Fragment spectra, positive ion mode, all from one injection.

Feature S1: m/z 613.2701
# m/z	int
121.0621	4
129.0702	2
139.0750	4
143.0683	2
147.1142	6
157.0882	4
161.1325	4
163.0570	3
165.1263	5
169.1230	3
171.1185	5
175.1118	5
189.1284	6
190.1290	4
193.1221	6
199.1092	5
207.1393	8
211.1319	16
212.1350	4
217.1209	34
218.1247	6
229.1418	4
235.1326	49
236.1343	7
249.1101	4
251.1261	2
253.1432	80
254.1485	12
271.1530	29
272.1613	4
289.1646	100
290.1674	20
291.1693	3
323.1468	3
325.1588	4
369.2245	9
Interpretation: Neutral losses: C12H20O10 to 289.1646. Small ions: 165.1263 C11H17O+. No confident formula. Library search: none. RT 152 s.

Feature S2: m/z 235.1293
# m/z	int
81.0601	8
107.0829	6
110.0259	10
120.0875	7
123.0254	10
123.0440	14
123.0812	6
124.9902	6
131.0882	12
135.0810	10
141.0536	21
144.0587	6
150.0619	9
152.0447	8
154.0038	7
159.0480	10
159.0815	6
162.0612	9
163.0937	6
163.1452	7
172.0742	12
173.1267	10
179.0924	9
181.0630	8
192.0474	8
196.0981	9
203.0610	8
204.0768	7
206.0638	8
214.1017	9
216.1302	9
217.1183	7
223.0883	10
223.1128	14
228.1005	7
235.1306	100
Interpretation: Neutral losses: H2O to 217.1183. No confident formula. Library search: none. RT 172 s.

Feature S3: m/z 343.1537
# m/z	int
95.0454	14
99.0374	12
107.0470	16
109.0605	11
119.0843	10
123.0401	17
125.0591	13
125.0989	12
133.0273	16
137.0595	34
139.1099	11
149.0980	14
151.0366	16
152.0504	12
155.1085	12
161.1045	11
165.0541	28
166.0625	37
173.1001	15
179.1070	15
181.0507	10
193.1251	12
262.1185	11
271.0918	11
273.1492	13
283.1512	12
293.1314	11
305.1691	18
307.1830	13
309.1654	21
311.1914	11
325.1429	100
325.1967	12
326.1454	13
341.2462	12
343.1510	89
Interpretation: Ion C20H23O5+, likely [M+H]+ of C20H22O5; structure open. RT 208 s.

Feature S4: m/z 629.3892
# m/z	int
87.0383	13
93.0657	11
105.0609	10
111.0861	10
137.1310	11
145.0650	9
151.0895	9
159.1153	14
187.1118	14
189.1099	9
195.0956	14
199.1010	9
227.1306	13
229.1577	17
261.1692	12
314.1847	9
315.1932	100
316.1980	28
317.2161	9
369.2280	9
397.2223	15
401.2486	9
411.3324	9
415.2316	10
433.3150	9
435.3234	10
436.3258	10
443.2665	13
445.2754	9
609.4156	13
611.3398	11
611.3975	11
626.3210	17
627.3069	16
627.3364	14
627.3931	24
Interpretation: Small ions: 159.1153 C12H15+, 137.1310 C10H17+. No confident formula. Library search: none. RT 329 s.

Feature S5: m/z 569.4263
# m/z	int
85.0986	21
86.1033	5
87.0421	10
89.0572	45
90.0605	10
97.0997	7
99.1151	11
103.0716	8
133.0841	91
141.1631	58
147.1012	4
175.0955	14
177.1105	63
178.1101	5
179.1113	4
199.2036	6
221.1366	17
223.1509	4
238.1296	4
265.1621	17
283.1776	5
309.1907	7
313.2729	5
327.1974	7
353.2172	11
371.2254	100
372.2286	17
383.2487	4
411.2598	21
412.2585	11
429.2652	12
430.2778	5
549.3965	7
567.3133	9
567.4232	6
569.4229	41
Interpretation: Ion formula probably C29H61O10+. Another ion of the same compound would help confirm this. RT 363 s.
